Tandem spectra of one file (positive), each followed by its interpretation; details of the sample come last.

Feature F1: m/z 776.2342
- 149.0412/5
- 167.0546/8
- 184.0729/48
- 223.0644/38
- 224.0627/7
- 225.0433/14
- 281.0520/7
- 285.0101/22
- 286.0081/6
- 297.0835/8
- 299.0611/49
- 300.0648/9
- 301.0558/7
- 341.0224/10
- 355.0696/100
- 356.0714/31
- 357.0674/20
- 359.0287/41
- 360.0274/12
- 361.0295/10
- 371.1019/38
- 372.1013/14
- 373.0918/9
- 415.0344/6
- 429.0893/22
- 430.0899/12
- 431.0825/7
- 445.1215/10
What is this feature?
Reads as siloxane background ion. Confidence 0.95. tR 630 s.

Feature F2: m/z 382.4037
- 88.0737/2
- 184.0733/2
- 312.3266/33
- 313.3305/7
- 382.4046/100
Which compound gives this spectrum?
Ion C25H52NO+, likely [M+H]+ of C25H51NO; structure open. Class: Fatty Acyls. Confidence 1.00. tR 637 s.
Possible structures for C25H51NO [M+H]+ (probability): amylamine-C20:0, CCCCCCCCCCCCCCCCCCCC(=O)NCCCCC 14% | CCCCCCCCCCCCCCCCCCCC(=O)NCC(C)CC (in silico) 6% | CCCCCCCCCCCCCCCCCCCC(=O)NCCC(C)C (in silico) 3% | other 77%
Fragment ions: m/z 312.3266 C20H42NO+ loss of C5H10 | m/z 382.4046 precursor

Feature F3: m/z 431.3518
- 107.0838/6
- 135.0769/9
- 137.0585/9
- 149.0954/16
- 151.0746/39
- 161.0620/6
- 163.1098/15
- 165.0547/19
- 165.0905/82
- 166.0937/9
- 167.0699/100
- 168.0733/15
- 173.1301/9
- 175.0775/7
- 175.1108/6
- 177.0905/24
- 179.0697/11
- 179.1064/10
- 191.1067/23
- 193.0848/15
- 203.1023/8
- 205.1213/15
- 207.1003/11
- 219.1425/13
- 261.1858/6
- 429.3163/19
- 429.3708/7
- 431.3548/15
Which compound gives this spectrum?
Ion formula probably C28H47O3+. This scan alone may not settle the call. Confidence 0.70. tR 641 s.
Possible structures for C28H46O3 [M+H]+ (probability): CC1=C(C)C2=C(CCC(C)(CCCC(C)CCCC(C)CCCC(C)C)O2)C(=O)C1=O 7% | CC(=CCC1=C(O)C(C)=C(C)C(=O)C1=O)CCCC(C)CCCC(C)CCCC(C)C 4% | Cc1c(O)cc2c(c1C)OC(C)(CCCC(C)CCCC(C)CCCC(C)C)CC2=O 3% | other 86%
Fragment ions: m/z 137.0585 C8H9O2+ | m/z 149.0954 C10H13O+ | m/z 151.0746 C9H11O2+ | m/z 165.0547 C9H9O3+ | m/z 165.0905 C10H13O2+ | m/z 167.0699 C9H11O3+ | m/z 175.1108 C12H15O+ | m/z 177.0905 C11H13O2+ | m/z 179.0697 C10H11O3+ | m/z 179.1064 C11H15O2+ | m/z 191.1067 C12H15O2+ | m/z 193.0848 C11H13O3+ | m/z 205.1213 C13H17O2+ | m/z 207.1003 C12H15O3+ | m/z 431.3548 precursor

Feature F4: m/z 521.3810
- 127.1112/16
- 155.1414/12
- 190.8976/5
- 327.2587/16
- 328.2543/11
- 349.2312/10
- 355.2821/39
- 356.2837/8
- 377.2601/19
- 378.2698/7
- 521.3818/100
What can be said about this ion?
Composition C29H54NaO6+; not identified further. This scan alone may not settle the call. tR 643 s.

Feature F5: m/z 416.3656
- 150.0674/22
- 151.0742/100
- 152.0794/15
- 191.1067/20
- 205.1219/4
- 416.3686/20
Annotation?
Ranked ion formulas (unconfirmed): C24H51NO2P+, score 0.09. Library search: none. tR 650 s.

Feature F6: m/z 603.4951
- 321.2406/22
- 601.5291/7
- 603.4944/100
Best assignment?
Ion formula probably C36H68NaO5+. Another ion of the same compound would help confirm this. Confidence 0.88. tR 655 s.
Fragment ions: m/z 321.2406 C20H33O3+ | m/z 603.4944 precursor

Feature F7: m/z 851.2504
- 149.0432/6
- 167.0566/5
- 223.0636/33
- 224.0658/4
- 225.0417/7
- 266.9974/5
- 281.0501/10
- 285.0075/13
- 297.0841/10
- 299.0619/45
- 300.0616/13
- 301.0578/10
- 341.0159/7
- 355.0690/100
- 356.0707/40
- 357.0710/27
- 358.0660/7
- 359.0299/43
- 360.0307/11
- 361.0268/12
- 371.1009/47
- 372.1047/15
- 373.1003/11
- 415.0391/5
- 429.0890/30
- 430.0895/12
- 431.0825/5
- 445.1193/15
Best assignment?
Reads as siloxane background ion. Confidence 0.95. tR 657 s.

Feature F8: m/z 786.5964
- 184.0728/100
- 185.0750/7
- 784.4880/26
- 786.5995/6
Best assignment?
No confident formula. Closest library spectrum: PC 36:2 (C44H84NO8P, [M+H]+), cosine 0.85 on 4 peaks; too weak to name it. tR 664 s.

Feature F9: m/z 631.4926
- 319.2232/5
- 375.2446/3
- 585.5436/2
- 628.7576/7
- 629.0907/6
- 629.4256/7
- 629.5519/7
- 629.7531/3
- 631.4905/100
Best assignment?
Ion formula probably C37H68NaO6+. tR 666 s.

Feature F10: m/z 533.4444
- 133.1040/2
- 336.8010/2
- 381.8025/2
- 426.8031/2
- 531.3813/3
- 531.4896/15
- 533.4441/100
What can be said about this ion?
Composition C34H58N2NaO+; not identified further. Another ion of the same compound would help confirm this. tR 672 s.

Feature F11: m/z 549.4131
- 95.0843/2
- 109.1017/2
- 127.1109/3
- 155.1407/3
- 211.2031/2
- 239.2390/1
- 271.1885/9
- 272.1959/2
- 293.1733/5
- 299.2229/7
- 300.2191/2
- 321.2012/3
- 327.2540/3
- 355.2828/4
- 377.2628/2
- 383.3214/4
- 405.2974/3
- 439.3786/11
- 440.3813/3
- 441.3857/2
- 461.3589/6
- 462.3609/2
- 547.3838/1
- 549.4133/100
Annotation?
Ion formula probably C31H58NaO6+. tR 676 s.
Fragment ions: m/z 95.0843 C7H11+ | m/z 109.1017 C8H13+ | m/z 127.1109 C8H15O+ | m/z 271.1885 C15H27O4+ | m/z 293.1733 C17H25O4+ | m/z 321.2012 C17H30NaO4+ | m/z 355.2828 C21H39O4+ | m/z 377.2628 C21H38NaO4+ | m/z 405.2974 C23H42NaO4+ | m/z 439.3786 C27H51O4+ | m/z 549.4133 precursor

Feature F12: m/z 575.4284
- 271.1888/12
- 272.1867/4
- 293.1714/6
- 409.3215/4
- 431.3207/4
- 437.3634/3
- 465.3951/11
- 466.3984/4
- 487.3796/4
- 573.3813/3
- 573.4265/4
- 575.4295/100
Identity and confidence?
Composition C33H60NaO6+; not identified further. This scan alone may not settle the call. tR 678 s.

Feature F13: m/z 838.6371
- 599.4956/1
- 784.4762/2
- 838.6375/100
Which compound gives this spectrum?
Composition C46H89NNaO10+; not identified further. Another ion of the same compound would help confirm this. tR 680 s.

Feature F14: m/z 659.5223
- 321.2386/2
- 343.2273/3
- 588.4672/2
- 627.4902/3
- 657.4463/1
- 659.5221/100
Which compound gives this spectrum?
Ion formula probably C39H72NaO6+. This scan alone may not settle the call. Confidence 0.71. tR 689 s.
Fragment ions: m/z 321.2386 C18H34NaO3+ | m/z 343.2273 C22H31O3+ | m/z 627.4902 C38H68NaO5+ loss of CH4O | m/z 659.5221 precursor

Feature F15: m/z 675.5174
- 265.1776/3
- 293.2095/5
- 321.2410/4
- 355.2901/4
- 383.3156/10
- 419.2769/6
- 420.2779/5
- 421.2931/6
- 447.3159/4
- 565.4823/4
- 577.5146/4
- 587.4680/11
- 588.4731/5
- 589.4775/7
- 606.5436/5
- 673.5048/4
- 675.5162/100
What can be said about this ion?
Ion formula probably C39H72NaO7+. tR 699 s.
Fragment ions: m/z 293.2095 C18H29O3+ | m/z 321.2410 C20H33O3+ | m/z 383.3156 C23H43O4+ | m/z 419.2769 C23H40NaO5+ | m/z 565.4823 C35H65O5+ | m/z 587.4680 C37H63O5+ loss of C2H9NaO2 | m/z 675.5162 precursor

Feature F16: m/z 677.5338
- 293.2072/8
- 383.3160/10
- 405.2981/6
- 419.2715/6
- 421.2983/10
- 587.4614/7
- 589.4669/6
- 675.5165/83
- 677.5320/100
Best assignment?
Ion formula probably C39H74NaO7+. tR 701 s.

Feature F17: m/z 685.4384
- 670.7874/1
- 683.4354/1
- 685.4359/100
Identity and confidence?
Composition C42H63NaO4P+; not identified further. Another ion of the same compound would help confirm this. tR 704 s.

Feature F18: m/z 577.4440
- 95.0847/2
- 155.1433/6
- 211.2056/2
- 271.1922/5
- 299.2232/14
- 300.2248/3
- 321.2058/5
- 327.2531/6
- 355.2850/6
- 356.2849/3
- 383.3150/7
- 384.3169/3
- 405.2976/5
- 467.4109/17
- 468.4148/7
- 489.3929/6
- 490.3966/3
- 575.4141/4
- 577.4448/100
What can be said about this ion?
Composition C33H62NaO6+; not identified further. Another ion of the same compound would help confirm this. tR 708 s.

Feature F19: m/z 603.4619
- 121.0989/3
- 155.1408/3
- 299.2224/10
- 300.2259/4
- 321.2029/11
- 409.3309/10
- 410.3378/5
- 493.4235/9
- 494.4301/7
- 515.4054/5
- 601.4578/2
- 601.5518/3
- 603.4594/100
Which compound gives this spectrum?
Ion formula probably C35H64NaO6+. tR 709 s.
Fragment ions: m/z 321.2029 C17H30NaO4+ | m/z 409.3309 C25H45O4+

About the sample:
Source given for the study: food metagenome
Instrument: maXis
Sample: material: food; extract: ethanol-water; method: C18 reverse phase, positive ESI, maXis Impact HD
Data set: GFOP - Food - Plate1-26;28
MassIVE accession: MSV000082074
